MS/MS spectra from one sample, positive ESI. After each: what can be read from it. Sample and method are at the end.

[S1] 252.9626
252.961; 231 C7H11BrO3P+ (precursor) | 236.949; 54 | 235.950; 179 | 234.951; 999 | 234.902; 52 | 232.932; 51 | 218.940; 55 | 216.988; 54 | 216.940; 383 | 214.946; 52 C4H9BrO3P+ | 206.983; 75 | 201.940; 52 | 201.918; 52 | 199.930; 111 | 198.930; 225 | 180.920; 78 | 177.027; 55 | 176.896; 53 | 173.912; 53 | 170.964; 51 | 158.989; 58 | 113.961; 54 | 112.921; 50 | 109.101; 54 | 107.083; 53 | 102.946; 51 | 97.097; 52 | 91.055; 62 C7H7+
Best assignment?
Ion formula probably C7H11BrO3P+. Elutes at 0.8 min.

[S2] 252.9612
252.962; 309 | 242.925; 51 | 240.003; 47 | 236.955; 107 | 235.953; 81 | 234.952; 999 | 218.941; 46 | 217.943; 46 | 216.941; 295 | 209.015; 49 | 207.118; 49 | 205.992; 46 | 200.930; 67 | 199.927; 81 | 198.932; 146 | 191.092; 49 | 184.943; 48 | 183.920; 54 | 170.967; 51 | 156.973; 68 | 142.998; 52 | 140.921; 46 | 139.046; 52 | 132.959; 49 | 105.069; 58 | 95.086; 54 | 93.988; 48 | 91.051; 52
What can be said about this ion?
Likely inorganic or metal-containing ion. Elutes at 0.9 min.

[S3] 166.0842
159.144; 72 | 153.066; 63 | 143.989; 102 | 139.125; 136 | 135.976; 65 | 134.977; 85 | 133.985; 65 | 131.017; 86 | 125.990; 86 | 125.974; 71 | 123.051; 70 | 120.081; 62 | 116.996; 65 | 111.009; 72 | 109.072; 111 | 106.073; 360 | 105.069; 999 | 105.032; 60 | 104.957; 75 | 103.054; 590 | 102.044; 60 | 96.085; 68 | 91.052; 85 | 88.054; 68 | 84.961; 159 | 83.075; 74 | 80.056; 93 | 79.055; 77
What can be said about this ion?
Fragments with one fitting formula: 120.081 C8H10N+, 103.054 C8H7+. No confident formula. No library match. Elutes at 1.1 min.

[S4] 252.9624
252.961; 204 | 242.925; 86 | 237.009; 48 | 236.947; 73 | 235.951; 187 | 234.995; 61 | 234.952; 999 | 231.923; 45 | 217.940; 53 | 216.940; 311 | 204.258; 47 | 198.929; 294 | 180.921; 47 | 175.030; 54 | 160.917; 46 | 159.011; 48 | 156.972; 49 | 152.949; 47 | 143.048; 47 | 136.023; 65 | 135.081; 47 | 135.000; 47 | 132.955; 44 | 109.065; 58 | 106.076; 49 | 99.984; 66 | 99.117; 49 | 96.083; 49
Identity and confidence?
Likely inorganic or metal-containing ion. Elutes at 1.5 min.

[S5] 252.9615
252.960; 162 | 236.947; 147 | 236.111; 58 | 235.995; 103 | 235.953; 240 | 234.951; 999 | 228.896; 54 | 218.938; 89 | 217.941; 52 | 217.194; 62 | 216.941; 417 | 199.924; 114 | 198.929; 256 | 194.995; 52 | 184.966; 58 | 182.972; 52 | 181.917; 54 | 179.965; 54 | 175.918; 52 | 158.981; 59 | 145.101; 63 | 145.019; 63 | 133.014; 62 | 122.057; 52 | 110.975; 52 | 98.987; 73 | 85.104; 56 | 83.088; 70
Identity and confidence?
Likely inorganic or metal-containing ion. Elutes at 2.0 min.

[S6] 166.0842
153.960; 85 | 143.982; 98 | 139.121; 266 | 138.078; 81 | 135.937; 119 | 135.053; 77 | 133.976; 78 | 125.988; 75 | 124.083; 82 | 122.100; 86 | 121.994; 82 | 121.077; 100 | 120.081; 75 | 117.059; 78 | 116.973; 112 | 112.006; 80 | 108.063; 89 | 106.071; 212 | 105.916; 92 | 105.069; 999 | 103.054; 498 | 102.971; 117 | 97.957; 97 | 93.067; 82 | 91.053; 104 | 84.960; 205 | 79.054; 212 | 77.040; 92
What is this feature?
Neutral losses: C2H5NO2 to 91.053. Fragments with one fitting formula: 120.081 C8H10N+, 103.054 C8H7+, 79.054 C6H7+. No confident formula. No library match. Elutes at 2.2 min.

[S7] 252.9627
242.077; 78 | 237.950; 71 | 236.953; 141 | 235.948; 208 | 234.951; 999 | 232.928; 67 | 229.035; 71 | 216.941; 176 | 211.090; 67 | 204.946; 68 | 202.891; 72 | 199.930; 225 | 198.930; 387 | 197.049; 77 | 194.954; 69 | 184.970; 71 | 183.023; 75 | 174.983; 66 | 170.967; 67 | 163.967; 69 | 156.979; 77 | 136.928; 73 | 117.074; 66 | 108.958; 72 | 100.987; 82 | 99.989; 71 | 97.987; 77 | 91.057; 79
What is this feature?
Likely inorganic or metal-containing ion. Elutes at 2.3 min.

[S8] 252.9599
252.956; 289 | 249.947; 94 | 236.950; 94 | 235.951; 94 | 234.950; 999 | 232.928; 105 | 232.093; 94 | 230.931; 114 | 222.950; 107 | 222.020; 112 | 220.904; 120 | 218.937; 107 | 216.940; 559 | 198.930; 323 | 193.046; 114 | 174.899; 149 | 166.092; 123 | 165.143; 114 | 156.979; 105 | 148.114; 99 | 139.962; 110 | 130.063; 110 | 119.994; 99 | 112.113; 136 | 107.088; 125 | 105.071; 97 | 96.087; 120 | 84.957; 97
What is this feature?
Likely inorganic or metal-containing ion. Elutes at 2.6 min.

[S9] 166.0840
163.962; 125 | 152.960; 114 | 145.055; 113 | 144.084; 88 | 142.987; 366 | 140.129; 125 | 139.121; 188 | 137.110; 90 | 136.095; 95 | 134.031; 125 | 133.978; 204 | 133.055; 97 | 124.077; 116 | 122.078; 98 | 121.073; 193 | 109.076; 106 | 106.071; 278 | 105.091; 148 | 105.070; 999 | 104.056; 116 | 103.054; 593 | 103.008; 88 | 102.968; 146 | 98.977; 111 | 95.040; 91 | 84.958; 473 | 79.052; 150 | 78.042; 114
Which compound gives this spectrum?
Fragments with one fitting formula: 109.076 C6H9N2+, 105.091 C5H13O2+, 105.070 C8H9+. No confident formula. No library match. Elutes at 3.2 min.

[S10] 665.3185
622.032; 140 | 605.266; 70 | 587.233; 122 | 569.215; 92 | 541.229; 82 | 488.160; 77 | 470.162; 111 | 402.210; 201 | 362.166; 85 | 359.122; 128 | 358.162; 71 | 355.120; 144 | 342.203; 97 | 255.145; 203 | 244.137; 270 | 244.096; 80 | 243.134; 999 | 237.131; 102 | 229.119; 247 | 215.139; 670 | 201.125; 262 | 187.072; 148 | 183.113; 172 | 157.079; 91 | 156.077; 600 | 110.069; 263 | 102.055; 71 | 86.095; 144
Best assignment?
Fragments with one fitting formula: 156.077 C6H10N3O2+, 102.055 C4H8NO2+. No confident formula. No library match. Elutes at 3.4 min.

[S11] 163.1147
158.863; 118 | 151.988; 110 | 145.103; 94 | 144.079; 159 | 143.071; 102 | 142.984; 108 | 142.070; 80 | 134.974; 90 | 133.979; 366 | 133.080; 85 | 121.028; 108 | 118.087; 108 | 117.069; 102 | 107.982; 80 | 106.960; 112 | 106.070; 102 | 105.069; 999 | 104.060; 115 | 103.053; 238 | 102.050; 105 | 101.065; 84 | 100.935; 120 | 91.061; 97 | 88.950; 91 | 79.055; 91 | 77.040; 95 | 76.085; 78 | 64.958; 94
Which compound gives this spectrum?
No confident formula. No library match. Elutes at 3.7 min.

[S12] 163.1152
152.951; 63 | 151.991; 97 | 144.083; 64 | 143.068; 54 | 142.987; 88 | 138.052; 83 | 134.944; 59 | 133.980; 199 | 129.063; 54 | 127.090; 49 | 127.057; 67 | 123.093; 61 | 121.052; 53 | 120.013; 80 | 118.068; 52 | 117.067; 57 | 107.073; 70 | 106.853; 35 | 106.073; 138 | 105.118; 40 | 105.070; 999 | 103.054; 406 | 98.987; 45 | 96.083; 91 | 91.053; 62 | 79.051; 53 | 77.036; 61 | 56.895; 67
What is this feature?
No confident formula. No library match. Elutes at 3.8 min.

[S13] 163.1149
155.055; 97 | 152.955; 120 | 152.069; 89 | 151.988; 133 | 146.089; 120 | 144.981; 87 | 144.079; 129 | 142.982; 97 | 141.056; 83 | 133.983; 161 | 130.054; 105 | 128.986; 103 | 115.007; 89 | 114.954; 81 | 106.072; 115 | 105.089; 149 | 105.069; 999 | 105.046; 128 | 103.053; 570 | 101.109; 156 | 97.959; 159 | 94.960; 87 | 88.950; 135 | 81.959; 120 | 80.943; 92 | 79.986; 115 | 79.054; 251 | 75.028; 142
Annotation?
Neutral losses: NH3 to 146.089. No confident formula. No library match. Elutes at 3.9 min.

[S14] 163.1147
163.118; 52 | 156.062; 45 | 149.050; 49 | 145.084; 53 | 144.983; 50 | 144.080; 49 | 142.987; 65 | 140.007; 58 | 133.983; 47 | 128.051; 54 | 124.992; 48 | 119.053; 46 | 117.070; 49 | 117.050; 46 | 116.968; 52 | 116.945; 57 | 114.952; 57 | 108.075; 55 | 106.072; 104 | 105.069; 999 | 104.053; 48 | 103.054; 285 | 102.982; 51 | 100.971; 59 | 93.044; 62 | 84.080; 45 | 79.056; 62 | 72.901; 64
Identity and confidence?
No confident formula. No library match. Elutes at 4.0 min.

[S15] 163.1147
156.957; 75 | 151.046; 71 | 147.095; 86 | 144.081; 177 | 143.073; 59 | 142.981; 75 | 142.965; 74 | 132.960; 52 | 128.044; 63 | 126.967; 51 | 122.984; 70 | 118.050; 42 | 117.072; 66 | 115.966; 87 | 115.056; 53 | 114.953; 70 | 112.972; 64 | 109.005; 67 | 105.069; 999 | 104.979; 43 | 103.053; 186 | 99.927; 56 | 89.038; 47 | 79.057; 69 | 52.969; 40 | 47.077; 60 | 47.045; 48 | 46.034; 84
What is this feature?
No confident formula. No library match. Elutes at 4.2 min.

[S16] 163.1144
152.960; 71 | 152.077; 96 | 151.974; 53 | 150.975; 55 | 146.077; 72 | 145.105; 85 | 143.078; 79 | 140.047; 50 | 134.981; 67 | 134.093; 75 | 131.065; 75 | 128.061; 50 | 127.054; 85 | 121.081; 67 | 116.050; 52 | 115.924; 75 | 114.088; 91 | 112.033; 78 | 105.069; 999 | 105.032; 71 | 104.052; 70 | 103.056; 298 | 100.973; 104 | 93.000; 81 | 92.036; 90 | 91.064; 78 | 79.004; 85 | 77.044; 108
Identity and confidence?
No confident formula. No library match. Elutes at 4.4 min.

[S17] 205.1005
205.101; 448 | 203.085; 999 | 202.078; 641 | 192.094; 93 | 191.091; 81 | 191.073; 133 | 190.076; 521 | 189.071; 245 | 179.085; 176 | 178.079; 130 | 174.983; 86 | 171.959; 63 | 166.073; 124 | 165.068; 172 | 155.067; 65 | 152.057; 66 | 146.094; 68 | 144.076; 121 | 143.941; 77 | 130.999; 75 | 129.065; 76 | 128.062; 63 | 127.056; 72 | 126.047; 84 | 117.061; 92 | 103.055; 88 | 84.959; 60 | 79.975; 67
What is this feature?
Ion formula probably C16H13+. This scan alone may not settle the call. Elutes at 4.5 min.

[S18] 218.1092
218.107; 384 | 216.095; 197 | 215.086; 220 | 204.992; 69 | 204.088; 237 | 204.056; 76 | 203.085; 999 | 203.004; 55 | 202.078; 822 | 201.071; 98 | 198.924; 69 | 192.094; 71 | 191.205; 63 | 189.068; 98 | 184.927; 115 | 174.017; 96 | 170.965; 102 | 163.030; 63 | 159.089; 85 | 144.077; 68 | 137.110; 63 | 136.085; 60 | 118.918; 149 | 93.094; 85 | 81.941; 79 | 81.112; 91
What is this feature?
Likely metal adduct ion. Elutes at 4.5 min.

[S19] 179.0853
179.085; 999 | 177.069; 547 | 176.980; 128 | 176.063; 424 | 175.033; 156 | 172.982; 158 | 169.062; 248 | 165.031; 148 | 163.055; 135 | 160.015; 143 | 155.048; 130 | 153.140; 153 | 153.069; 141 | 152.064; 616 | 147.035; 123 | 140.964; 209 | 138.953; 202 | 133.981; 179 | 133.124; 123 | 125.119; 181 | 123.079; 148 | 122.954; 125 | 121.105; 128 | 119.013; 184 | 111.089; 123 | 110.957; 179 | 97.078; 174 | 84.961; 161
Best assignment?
Ion formula probably C14H11+. This scan alone may not settle the call. Elutes at 4.5 min.

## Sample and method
MS platform: maXis
This injection: method: C18 reverse phase, positive ESI LC-MS/MS; run type: blank
Tags: Metabolomics
MassIVE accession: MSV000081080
